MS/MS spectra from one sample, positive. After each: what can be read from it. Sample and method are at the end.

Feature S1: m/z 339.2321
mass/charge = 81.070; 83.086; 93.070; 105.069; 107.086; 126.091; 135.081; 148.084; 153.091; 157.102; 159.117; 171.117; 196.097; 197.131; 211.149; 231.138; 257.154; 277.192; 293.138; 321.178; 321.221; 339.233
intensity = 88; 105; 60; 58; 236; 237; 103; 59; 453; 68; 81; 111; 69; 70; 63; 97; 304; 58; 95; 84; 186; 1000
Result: Ion formula probably C23H31O2+. A better scan would help confirm this. Confidence 0.73. Observed at 3.6 min.
Peaks: 339.233 precursor; 321.221 C23H29O+ (H2O lost); 257.154 C17H21O2+ (C6H10 lost); 231.138 C15H19O2+; 211.149 C16H19+; 171.117 C13H15+; 159.117 C12H15+; 157.102 C12H13+; 153.091 C9H13O2+; 135.081 C9H11O+; 107.086 C8H11+; 105.069 C8H9+; 93.070 C7H9+; 83.086 C6H11+; 81.070 C6H9+

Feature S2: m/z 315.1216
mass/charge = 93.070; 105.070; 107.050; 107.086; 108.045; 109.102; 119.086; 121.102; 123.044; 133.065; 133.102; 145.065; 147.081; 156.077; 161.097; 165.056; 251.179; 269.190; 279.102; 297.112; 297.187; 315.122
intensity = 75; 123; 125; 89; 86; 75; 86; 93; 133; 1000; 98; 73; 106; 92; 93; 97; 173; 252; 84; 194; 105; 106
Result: Ion C18H19O5+, likely [M+H]+ of C18H18O5; structure open. A better scan would help confirm this. Confidence 0.78. Observed at 3.6 min.
Ranked candidates for C18H18O5 [M+H]+: 5-Hydroxyenterolactone, O=C1OCC(Cc2cccc(O)c2)C1Cc1cc(O)cc(O)c1, p=15%; 6-Hydroxyenterolactone, O=C1OCC(Cc2cccc(O)c2)C1Cc1cc(O)ccc1O, p=5%; 4'-Hydroxyenterolactone, O=C1OCC(Cc2ccc(O)c(O)c2)C1Cc1cccc(O)c1, p=5%; 2-Hydroxyenterolactone, O=C1OCC(Cc2cccc(O)c2)C1Cc1cccc(O)c1O, p=3%; none of these, p=72%
Peaks: 315.122 precursor; 297.112 C18H17O4+ (H2O lost); 279.102 C18H15O3+ (2 H2O lost); 165.056 C9H9O3+; 161.097 C11H13O+; 147.081 C10H11O+; 145.065 C10H9O+; 133.102 C10H13+; 133.065 C9H9O+; 123.044 C7H7O2+; 121.102 C9H13+; 119.086 C9H11+; 109.102 C8H13+; 107.086 C8H11+; 107.050 C7H7O+; 105.070 C8H9+; 93.070 C7H9+

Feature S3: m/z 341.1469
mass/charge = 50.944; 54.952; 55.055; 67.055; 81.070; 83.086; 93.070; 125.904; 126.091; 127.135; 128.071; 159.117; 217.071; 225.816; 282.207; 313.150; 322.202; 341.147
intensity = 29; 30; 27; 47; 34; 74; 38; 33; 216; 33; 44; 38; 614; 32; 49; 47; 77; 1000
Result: Ion formula probably C17H22N2NaO4+. A better scan would help confirm this. Confidence 0.80. Observed at 3.6 min.
Peaks: 341.147 precursor; 217.071 C10H12NNaO3+•; 159.117 C12H15+; 128.071 C6H10NO2+; 126.091 C7H12NO+; 93.070 C7H9+; 83.086 C6H11+; 81.070 C6H9+; 67.055 C5H7+; 55.055 C4H7+

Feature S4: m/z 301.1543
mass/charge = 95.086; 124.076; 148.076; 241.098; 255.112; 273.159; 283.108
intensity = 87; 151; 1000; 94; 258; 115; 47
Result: Ion formula C17H21N2O3+; adduct and structure open. A better scan would help confirm this. Confidence 0.93. Observed at 3.6 min.
Peaks: 273.159 C16H21N2O2+ (CO lost); 255.112 C15H15N2O2+ (C2H6O lost); 241.098 C14H13N2O2+ (C3H8O lost); 148.076 C9H10NO+; 124.076 C7H10NO+; 95.086 C7H11+

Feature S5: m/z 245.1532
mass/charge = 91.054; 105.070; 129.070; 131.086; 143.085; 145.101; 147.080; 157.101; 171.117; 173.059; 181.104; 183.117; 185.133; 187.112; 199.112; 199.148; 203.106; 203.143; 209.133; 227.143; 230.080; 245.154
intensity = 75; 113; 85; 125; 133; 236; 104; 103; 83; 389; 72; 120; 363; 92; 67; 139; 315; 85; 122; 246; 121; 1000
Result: Ion formula C16H21O2+; adduct and structure open. Confidence 0.99. Observed at 3.6 min.
Peaks: 245.154 precursor; 227.143 C16H19O+ (H2O lost); 209.133 C16H17+ (2 H2O lost); 203.143 C14H19O+ (C2H2O lost); 203.106 C13H15O2+ (C3H6 lost); 199.148 C15H19+ (CH2O2 lost); 199.112 C14H15O+ (C2H6O lost); 187.112 C13H15O+ (C3H6O lost); 185.133 C14H17+ (C2H4O2 lost); 183.117 C14H15+ (C2H6O2 lost); 171.117 C13H15+ (C3H6O2 lost); 157.101 C12H13+ (C4H8O2 lost); 147.080 C10H11O+ (C6H10O lost); 145.101 C11H13+; 143.085 C11H11+; 131.086 C10H11+; 129.070 C10H9+; 105.070 C8H9+; 91.054 C7H7+

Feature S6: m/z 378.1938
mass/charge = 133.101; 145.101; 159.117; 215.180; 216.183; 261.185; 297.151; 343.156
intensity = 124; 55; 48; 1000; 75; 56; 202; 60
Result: Candidate ion formulas, none certain: C19H29N3O3P+ 0.09. Small ions: 145.101 C11H13+, 133.101 C10H13+. Observed at 3.7 min.

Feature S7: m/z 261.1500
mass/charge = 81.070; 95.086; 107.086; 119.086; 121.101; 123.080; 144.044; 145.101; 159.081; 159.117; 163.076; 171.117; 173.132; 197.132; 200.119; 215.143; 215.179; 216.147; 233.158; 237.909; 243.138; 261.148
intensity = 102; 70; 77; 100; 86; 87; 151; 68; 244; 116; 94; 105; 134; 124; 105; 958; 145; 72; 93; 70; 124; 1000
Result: Ion C16H21O3+, likely [M+H]+ of C16H20O3; structure open. Confidence 0.79. Observed at 3.7 min.
Peaks: 261.148 precursor; 243.138 C16H19O2+ (H2O lost); 215.143 C15H19O+ (CH2O2 lost); 200.119 C14H16O+•; 197.132 C15H17+ (CH2O2 + H2O lost); 173.132 C13H17+ (C3H4O3 lost); 171.117 C13H15+ (C3H6O3 lost); 163.076 C10H11O2+ (C6H10O lost); 159.117 C12H15+; 159.081 C11H11O+; 145.101 C11H13+; 123.080 C8H11O+; 121.101 C9H13+; 119.086 C9H11+; 107.086 C8H11+; 95.086 C7H11+; 81.070 C6H9+

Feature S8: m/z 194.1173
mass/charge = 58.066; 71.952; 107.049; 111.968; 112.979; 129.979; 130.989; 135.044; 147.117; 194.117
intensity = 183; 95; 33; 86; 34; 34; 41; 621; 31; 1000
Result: Ion C11H16NO2+, likely [M]+ of C11H16NO2; structure open. Confidence 0.80. Observed at 3.7 min.
Ranked candidates for C11H16NO2 [M]+: (4-carboxyphenyl)methyl-trimethylazanium, C[N+](C)(C)Cc1ccc(C(=O)O)cc1, p=48%; (3-carboxyphenyl)methyl-trimethylazanium, C[N+](C)(C)Cc1cccc(C(=O)O)c1, p=3%; none of these, p=49%
Peaks: 194.117 precursor; 135.044 C8H7O2+ (C3H9N lost); 107.049 C7H7O+ (C4H9NO lost); 58.066 C3H8N+

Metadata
Species: Rattus norvegicus
MS platform: Q Exactive
Preparation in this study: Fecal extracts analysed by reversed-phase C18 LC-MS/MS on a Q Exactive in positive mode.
Sample metadata: setting: chronic disruption of rhythms; treatment: control diet; material: feces
Title: ONR Primary - Rat - fecal
